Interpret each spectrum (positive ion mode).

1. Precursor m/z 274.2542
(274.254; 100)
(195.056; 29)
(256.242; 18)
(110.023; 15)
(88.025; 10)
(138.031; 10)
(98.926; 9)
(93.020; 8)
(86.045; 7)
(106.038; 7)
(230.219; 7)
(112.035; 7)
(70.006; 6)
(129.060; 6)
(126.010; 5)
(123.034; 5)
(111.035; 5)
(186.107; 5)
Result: Precursor loses H2O to 256.242. No formula scored well. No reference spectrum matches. Retention 4.4 min.

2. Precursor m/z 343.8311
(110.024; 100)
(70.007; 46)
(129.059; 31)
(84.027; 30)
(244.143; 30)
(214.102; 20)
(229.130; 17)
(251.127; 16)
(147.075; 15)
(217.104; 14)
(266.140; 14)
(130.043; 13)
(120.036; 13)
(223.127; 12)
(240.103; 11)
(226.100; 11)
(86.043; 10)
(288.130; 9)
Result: Low-mass fragments fit 110.024 C5H4NO2+. No formula scored well. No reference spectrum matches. Retention 3.9 min.

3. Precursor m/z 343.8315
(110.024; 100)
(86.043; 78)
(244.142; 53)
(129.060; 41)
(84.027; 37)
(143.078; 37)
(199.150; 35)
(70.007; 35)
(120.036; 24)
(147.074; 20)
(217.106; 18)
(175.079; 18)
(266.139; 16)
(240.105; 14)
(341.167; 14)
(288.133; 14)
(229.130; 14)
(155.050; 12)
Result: Low-mass fragments fit 110.024 C5H4NO2+. No formula scored well. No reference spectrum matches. Retention 1.9 min.

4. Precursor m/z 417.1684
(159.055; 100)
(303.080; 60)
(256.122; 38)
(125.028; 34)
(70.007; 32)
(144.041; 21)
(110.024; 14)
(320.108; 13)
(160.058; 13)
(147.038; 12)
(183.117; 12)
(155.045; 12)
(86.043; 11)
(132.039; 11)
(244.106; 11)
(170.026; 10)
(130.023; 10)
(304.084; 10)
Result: Low-mass fragments fit 155.045 C6H7N2O3+, 110.024 C5H4NO2+. No formula scored well. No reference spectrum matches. Retention 1.6 min.

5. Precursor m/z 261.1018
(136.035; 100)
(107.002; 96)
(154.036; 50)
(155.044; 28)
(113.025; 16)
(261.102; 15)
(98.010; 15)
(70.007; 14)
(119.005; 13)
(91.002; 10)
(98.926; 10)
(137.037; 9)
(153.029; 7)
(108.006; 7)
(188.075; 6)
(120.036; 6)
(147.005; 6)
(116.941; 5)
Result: Low-mass fragments fit 155.044 C6H7N2O3+. No formula scored well. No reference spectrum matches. Retention 1.9 min.

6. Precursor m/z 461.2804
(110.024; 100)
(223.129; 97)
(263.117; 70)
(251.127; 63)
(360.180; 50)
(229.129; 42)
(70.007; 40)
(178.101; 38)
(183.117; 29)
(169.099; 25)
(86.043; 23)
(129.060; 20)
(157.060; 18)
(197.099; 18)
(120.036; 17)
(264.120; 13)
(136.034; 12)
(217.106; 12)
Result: Low-mass fragments fit 157.060 C6H9N2O3+, 110.024 C5H4NO2+. No formula scored well. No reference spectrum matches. Retention 2.8 min.

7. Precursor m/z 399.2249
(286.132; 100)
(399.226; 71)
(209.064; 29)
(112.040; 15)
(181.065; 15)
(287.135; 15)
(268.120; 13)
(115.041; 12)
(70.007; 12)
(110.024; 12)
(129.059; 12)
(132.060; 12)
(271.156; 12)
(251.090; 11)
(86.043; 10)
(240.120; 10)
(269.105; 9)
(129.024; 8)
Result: Low-mass fragments fit 112.040 C5H6NO2+, 110.024 C5H4NO2+. No formula scored well. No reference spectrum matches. Retention 2.0 min.

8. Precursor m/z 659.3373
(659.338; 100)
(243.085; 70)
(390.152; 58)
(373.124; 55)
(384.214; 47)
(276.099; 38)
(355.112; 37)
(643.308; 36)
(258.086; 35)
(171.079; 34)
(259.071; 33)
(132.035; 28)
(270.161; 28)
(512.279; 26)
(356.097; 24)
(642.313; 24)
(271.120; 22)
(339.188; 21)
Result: No formula scored well. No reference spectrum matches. Retention 2.1 min.

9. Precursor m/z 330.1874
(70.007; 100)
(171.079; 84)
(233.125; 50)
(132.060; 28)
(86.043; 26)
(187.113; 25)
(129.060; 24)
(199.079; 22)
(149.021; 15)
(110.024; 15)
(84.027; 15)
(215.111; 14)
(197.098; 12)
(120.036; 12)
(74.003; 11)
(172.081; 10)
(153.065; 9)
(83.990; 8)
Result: Low-mass fragments fit 110.024 C5H4NO2+. No formula scored well. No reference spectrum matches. Retention 1.6 min.

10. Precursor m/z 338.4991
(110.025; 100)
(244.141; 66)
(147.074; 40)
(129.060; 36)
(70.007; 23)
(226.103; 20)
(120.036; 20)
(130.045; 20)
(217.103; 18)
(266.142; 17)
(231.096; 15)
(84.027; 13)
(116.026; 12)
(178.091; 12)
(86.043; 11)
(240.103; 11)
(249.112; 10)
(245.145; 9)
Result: Low-mass fragments fit 110.025 C5H4NO2+. No formula scored well. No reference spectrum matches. Retention 4.0 min.

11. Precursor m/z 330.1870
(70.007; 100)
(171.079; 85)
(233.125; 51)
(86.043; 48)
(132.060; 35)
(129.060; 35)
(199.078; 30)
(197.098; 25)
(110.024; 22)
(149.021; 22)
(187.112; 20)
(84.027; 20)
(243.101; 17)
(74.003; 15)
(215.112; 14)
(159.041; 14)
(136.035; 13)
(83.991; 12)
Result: Low-mass fragments fit 110.024 C5H4NO2+. No formula scored well. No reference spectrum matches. Retention 1.5 min.

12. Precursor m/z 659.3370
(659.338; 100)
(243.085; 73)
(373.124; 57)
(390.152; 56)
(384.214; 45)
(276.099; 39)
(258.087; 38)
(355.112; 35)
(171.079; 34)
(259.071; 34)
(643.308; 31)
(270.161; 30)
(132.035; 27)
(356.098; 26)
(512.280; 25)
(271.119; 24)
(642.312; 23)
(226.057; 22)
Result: No formula scored well. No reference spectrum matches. Retention 2.1 min.

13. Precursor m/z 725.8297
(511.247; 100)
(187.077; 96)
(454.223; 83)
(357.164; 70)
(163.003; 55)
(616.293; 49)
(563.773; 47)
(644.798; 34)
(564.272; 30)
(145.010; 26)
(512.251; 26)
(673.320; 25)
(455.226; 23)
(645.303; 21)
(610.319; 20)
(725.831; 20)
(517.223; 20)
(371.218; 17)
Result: Precursor loses C6H10O5 to 563.773. No formula scored well. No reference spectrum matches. Retention 2.0 min.

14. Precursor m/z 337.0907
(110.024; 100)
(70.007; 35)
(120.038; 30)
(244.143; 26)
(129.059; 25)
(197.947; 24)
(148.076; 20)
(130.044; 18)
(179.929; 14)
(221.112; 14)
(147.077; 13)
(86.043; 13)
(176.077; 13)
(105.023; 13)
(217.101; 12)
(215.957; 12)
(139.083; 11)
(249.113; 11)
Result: Low-mass fragments fit 110.024 C5H4NO2+. No formula scored well. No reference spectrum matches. Retention 4.3 min.

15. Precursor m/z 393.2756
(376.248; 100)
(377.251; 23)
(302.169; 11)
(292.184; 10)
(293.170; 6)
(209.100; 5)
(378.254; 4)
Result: Precursor loses NH3 to 376.248. Ranked ion formulas (unconfirmed): C22H37N2O4+, score 0.85. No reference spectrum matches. Retention 4.5 min.

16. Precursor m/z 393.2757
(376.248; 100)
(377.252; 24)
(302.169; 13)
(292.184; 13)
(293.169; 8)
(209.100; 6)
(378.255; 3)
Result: Precursor loses NH3 to 376.248. Ranked ion formulas (unconfirmed): C22H37N2O4+, score 0.88. If right, neutral C22H36N2O4, [M+H]+. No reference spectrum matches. Retention 4.4 min.

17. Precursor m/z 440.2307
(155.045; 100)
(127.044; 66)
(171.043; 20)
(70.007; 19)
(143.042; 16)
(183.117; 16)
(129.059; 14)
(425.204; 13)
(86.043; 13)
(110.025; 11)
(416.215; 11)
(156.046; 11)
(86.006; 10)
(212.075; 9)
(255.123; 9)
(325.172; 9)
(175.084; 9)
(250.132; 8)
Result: Low-mass fragments fit 155.045 C6H7N2O3+, 110.025 C5H4NO2+. No formula scored well. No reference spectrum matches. Retention 2.2 min.

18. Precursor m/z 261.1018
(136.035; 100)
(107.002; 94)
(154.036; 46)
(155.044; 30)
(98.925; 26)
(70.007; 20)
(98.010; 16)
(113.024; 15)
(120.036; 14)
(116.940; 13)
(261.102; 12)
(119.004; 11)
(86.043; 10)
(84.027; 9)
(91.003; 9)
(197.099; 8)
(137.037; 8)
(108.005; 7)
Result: No formula scored well. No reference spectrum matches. Retention 1.8 min.

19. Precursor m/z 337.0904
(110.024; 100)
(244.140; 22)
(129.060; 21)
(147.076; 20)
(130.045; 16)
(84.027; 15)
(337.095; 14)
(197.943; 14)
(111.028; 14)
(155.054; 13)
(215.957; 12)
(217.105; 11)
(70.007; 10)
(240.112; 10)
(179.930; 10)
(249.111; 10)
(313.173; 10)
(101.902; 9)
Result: Low-mass fragments fit 147.076 C5H11N2O3+, 110.024 C5H4NO2+. No formula scored well. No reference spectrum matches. Retention 4.3 min.

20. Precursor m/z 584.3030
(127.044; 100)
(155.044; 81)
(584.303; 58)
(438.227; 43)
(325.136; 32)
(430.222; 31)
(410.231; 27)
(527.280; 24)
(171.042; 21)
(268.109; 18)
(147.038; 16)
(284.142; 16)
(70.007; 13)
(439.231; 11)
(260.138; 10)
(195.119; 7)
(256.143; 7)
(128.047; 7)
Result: Low-mass fragments fit 155.044 C6H7N2O3+. Ranked ion formulas (unconfirmed): C34H39FN5O3+, score 0.10. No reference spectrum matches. Retention 1.8 min.

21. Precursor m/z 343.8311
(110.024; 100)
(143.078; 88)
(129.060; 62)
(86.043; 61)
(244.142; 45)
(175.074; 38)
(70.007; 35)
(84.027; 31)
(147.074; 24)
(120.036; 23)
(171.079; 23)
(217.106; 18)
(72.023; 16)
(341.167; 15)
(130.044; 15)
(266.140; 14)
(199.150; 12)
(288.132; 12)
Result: Low-mass fragments fit 110.024 C5H4NO2+. No formula scored well. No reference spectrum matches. Retention 1.8 min.

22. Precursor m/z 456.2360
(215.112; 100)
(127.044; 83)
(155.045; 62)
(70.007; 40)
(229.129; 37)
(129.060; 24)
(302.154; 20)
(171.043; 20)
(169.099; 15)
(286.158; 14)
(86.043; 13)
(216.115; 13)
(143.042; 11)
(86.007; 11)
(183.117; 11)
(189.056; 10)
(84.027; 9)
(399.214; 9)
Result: Low-mass fragments fit 155.045 C6H7N2O3+. No formula scored well. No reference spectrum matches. Retention 2.3 min.

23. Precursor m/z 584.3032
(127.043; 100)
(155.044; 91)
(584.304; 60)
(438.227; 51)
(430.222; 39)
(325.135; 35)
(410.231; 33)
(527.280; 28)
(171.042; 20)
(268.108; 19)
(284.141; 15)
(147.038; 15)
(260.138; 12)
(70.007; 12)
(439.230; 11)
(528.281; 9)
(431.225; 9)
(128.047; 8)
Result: Low-mass fragments fit 155.044 C6H7N2O3+. Ranked ion formulas (unconfirmed): C34H39FN5O3+, score 0.10. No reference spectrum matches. Retention 1.8 min.

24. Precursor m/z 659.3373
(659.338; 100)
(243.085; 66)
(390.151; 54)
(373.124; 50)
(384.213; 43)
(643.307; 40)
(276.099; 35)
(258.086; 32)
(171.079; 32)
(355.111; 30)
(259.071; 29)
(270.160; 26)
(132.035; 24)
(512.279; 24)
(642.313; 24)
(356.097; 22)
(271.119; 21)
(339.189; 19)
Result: No formula scored well. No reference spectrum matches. Retention 2.1 min.

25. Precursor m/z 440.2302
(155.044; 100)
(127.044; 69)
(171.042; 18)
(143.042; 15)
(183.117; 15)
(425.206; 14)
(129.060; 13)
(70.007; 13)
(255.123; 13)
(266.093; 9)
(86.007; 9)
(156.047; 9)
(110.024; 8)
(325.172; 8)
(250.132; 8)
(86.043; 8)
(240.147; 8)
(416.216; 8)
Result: Low-mass fragments fit 155.044 C6H7N2O3+, 110.024 C5H4NO2+. No formula scored well. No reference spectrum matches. Retention 2.1 min.

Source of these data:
Instrument: impact HD
Run details: extract: 50% methanol-water; run type: medium control; setting: anaerobic; treatment: coffee extract; medium: diluted BHI; time: 48 h
Data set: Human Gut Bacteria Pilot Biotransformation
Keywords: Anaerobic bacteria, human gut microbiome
